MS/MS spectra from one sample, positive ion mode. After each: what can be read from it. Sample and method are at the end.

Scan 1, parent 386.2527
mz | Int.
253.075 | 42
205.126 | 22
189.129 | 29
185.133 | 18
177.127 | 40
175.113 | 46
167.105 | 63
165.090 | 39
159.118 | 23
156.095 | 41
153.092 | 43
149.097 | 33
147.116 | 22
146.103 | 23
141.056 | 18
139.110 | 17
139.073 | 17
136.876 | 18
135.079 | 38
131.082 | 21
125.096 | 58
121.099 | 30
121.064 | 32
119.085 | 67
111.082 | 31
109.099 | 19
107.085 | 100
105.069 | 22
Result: Best ion formula, uncertain: C20H36NO6+. tR 429 s.
Peaks:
105.069 = C8H9+
107.085 = C8H11+
119.085 = C9H11+
121.064 = C8H9O+
125.096 = C8H13O+
135.079 = C9H11O+
147.116 = C11H15+
153.092 = C9H13O2+
165.090 = C10H13O2+
167.105 = C10H15O2+
175.113 = C12H15O+
177.127 = C12H17O+
185.133 = C14H17+

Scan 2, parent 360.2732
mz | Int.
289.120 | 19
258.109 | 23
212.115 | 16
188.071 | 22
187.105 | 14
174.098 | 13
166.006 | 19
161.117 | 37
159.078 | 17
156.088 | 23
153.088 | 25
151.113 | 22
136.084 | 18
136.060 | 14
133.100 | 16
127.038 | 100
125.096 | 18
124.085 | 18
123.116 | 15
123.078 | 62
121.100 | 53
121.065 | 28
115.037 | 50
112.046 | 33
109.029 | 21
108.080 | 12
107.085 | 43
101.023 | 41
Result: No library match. Formula: undetermined. Low-mass fragments fit 123.116 C9H15+, 108.080 C7H10N+, 101.023 C4H5O3+. tR 430 s.

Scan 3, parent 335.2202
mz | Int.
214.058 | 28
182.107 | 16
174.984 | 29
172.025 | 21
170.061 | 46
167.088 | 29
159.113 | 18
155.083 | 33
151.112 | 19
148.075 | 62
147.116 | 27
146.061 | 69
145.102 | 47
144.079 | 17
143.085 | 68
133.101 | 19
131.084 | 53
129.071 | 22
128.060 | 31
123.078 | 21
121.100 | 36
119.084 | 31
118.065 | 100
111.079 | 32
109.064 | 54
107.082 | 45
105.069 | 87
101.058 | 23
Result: Likely formula C20H30O4 ([M+H]+, ion C20H31O4+). Some main peaks are unassigned, so the spectrum may be mixed. tR 429 s.

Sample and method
Source: Oldenlandia diffusa
Mass spectrometer: 6545 Q-TOF LC/MS
Preparation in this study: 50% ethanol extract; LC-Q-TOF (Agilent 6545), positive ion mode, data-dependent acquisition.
Sample: material: herbal medicine (traditional Chinese medicine) extract; extract: 50% ethanol
Dataset: TCM BHSSC 50% EtOH extract Positive ion data
Keywords: TCM, 50% EtOH extract
